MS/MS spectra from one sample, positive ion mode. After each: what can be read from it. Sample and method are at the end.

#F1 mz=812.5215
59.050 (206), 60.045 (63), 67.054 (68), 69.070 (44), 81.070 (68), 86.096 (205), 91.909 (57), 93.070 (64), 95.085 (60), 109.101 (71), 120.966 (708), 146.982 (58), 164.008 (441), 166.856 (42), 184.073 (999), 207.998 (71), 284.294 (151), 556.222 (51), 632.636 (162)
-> Tentative composition C47H75NO8P+. Likely class: Glycerophospholipids. A better scan would help confirm this. RT 525 s.
Peak formulas, by exact mass: 284.294: C18H38NO+ | 184.073: C5H15NO4P+ | 109.101: C8H13+ | 95.085: C7H11+ | 93.070: C7H9+ | 86.096: C5H12N+ | 81.070: C6H9+ | 69.070: C5H9+ | 67.054: C5H7+ | 60.045: C2H6NO+ | 59.050: C3H7O+

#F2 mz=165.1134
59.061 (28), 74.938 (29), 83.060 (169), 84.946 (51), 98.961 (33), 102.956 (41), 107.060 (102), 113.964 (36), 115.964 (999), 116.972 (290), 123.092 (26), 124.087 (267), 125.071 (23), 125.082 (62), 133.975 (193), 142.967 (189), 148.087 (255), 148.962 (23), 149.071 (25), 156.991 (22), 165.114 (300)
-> The ion is C8H13N4+. A better scan would help confirm this. Some main peaks are unassigned, so the spectrum may be mixed. RT 525 s.

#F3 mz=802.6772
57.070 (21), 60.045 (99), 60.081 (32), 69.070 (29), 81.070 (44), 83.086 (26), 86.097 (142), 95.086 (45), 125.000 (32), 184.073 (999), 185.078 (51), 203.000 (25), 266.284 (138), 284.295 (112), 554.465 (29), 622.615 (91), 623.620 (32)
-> Fragments with one fitting formula: 86.097 C5H12N+, 60.045 C2H6NO+. RT 525 s.

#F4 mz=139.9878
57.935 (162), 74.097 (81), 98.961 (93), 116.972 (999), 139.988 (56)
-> Reads as inorganic or metal-containing ion. A better scan would help confirm this. RT 526 s.

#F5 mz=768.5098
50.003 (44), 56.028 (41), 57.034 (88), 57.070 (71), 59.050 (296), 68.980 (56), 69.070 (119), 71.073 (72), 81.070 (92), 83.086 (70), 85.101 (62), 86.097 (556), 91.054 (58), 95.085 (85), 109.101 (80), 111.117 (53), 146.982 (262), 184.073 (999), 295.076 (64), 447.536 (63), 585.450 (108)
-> Fragments with one fitting formula: 111.117 C8H15+, 109.101 C8H13+, 95.085 C7H11+, 91.054 C7H7+, 86.097 C5H12N+, 85.101 C6H13+, 83.086 C6H11+, 81.070 C6H9+, 69.070 C5H9+, 59.050 C3H7O+, 57.070 C4H9+, 57.034 C3H5O+. RT 527 s.

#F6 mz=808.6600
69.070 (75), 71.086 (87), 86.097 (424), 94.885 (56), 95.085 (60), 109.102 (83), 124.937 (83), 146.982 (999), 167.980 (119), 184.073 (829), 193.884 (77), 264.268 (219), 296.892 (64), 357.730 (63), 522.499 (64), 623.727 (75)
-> Fragments with one fitting formula: 109.102 C8H13+, 95.085 C7H11+, 86.097 C5H12N+, 71.086 C5H11+, 69.070 C5H9+. RT 527 s.

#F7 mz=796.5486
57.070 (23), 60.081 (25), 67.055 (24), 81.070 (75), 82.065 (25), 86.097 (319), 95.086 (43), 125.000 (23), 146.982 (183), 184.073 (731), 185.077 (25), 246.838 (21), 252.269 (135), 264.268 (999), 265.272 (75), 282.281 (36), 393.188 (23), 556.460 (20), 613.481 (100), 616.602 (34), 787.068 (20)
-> Ion C44H79NO9P+, likely [M+H]+ of C44H78NO9P; structure open. A better scan would help confirm this. RT 529 s.
Peak formulas, by exact mass: 613.481: C32H70O8P+ loss of C12H9NO | 264.268: C18H34N+ | 252.269: C17H34N+ | 184.073: C5H15NO4P+ | 95.086: C7H11+ | 86.097: C5H12N+ | 81.070: C6H9+

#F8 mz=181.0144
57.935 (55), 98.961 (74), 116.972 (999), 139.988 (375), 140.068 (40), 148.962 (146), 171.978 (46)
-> Reads as inorganic or metal-containing ion. RT 529 s.

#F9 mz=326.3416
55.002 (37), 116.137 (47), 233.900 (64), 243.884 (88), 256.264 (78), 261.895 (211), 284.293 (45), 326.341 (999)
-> Tentative composition C21H44NO+. RT 529 s.

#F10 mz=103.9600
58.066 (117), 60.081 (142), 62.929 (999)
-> Reads as inorganic or metal-containing ion. RT 530 s.

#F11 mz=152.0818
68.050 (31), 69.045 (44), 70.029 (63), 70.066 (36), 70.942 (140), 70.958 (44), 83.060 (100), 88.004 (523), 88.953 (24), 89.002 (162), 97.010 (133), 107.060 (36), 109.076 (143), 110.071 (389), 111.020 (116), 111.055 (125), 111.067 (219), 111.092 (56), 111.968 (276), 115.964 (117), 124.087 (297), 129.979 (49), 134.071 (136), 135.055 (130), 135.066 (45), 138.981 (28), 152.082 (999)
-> Tentative composition C7H10N3O+. RT 533 s.

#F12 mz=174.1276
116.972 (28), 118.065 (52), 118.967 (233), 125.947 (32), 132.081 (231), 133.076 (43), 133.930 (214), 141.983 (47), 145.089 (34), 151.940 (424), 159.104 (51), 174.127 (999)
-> The ion is C12H16N+. A better scan would help confirm this. RT 534 s.

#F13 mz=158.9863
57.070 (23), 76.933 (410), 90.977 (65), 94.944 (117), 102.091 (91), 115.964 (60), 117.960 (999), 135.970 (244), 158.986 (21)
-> Reads as inorganic or metal-containing ion. RT 534 s.

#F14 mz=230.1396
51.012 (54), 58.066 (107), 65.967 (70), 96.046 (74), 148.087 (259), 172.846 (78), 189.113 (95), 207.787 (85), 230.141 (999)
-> The ion is C12H16N5+. A better scan would help confirm this. RT 536 s.
Peak formulas, by exact mass: 230.141: C12H16N5+ (precursor) | 189.113: C10H13N4+ loss of C2H3N | 148.087: C8H10N3+ loss of C4H6N2 | 58.066: C3H8N+ loss of C9H8N4

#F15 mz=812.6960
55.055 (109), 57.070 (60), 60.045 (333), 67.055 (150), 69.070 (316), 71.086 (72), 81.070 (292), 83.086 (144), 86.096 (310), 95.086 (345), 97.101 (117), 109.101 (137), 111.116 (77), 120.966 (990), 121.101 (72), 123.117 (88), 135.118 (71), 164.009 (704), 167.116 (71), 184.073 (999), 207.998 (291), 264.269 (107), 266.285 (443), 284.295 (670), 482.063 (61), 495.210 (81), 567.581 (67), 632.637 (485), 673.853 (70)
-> Fragments with one fitting formula: 123.117 C9H15+, 121.101 C9H13+, 111.116 C8H15+, 109.101 C8H13+, 97.101 C7H13+, 95.086 C7H11+, 86.096 C5H12N+, 83.086 C6H11+, 81.070 C6H9+, 71.086 C5H11+, 69.070 C5H9+, 67.055 C5H7+, 60.045 C2H6NO+, 57.070 C4H9+, 55.055 C4H7+. RT 537 s.

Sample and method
Species: Mus musculus
Instrument: Q Exactive
Preparation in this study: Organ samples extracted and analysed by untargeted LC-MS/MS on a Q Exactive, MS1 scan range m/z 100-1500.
This injection: material: lung; sex: female
Study: ABX 3D Mouse Plates 22-28
Repository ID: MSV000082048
